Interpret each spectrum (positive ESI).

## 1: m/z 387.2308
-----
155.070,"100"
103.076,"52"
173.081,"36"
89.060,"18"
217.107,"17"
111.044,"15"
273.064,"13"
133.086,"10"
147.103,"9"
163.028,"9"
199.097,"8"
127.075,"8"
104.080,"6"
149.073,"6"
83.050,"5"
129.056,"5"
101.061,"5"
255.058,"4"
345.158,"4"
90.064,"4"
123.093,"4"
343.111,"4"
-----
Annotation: Small ions: 89.060 C4H9O2+, 83.050 C5H7O+. Commonly read as 89.060 (polyethylene glycol unit), though other structures fit. Tentative formulas, best first: C19H35N2O4S+, score 0.15. It comes off at 3.5 min.

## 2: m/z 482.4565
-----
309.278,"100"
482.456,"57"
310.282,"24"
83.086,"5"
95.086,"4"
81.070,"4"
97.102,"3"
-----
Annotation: Tentative formulas, best first: C30H60NO3+, score 0.73. The first would be C30H59NO3 as [M+H]+. Under C30H60NO3+: main product ions: 309.278 C20H37O2+, 95.086 C7H11+, 83.086 C6H11+. It comes off at 7.6 min.

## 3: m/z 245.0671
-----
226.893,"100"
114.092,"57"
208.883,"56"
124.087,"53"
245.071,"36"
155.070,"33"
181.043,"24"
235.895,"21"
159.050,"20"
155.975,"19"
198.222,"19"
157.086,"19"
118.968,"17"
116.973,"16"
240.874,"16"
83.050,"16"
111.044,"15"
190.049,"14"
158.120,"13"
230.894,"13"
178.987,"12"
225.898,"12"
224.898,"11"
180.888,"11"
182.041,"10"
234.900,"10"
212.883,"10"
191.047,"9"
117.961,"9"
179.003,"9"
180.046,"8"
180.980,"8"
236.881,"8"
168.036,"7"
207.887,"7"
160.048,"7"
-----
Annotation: No confident match or formula. It comes off at 11.0 min.

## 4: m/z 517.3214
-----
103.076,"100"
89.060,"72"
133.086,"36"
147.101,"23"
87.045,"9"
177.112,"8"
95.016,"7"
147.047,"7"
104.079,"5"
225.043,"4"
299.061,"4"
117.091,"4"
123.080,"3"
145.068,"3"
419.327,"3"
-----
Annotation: Small ions: 89.060 C4H9O2+, 87.045 C4H7O2+. Commonly read as 89.060 (polyethylene glycol unit), though other structures fit. Tentative formulas, best first: C27H49O7S+, score 0.10. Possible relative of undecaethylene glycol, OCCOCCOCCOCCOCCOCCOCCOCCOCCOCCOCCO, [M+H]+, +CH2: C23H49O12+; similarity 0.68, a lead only. It comes off at 8.6 min.

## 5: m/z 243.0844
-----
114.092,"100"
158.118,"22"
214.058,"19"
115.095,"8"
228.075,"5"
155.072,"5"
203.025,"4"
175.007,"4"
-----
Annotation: Best ion formula, uncertain: C11H15O6+. Possibly formed in the source. Much of the strong signal is not assigned to this ion. It comes off at 1.4 min.

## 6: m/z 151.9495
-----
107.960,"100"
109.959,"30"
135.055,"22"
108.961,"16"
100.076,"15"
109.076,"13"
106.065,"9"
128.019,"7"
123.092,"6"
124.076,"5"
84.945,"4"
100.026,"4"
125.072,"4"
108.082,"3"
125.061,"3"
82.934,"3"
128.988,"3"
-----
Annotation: Precursor loses CO2 to 107.960. It comes off at 0.4 min.

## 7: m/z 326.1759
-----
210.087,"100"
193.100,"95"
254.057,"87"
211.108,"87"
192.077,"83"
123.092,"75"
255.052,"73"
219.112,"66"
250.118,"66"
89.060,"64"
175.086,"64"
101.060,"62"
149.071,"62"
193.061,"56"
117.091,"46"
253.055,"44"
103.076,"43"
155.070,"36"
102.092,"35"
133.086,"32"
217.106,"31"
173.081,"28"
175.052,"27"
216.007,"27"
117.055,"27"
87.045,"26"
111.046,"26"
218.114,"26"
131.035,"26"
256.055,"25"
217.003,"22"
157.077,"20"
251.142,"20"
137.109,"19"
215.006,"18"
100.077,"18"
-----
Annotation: Precursor loses C2H5NO2 to 251.142. Small ions: 137.109 C8H13N2+, 123.092 C7H11N2+, 117.055 C5H9O3+, 111.046 C6H7O2+, 100.077 C5H10NO+, 89.060 C4H9O2+, 87.045 C4H7O2+. Commonly read as 89.060 (polyethylene glycol unit), though other structures fit. It comes off at 2.4 min.

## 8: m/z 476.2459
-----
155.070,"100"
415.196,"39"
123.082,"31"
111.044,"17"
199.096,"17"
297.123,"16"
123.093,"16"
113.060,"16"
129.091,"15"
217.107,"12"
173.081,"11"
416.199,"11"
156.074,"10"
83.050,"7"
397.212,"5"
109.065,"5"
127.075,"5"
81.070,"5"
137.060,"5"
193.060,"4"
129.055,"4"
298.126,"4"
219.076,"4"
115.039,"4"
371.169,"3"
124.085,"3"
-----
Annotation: Small ions: 123.093 C7H11N2+, 123.082 C8H11O+. It comes off at 5.7 min.

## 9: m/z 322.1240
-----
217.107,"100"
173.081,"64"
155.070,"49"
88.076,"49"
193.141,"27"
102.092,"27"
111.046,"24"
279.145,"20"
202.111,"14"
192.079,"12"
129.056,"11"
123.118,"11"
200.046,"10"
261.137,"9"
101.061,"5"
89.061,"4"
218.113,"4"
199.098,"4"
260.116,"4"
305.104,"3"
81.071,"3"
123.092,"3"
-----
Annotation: Small ions: 123.118 C9H15+, 111.046 C6H7O2+, 88.076 C4H10NO+. It comes off at 2.1 min.

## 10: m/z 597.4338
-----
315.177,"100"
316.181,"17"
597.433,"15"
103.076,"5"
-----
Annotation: Tentative formulas, best first: C32H62NaO8+, score 0.14. It comes off at 9.4 min.

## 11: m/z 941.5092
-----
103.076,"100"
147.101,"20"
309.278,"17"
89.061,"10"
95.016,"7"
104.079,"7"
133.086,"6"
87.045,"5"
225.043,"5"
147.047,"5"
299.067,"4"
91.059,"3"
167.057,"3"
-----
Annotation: Small ions: 89.061 C4H9O2+, 87.045 C4H7O2+. It comes off at 10.6 min.

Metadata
Organism or sample type: Homo sapiens
MS platform: Q Exactive
Study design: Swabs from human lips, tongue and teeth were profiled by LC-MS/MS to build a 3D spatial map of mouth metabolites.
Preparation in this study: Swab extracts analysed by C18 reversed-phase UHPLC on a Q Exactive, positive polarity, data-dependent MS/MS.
Material: mouth swab
Method: C18 RP-UHPLC, Q Exactive, positive mode
Data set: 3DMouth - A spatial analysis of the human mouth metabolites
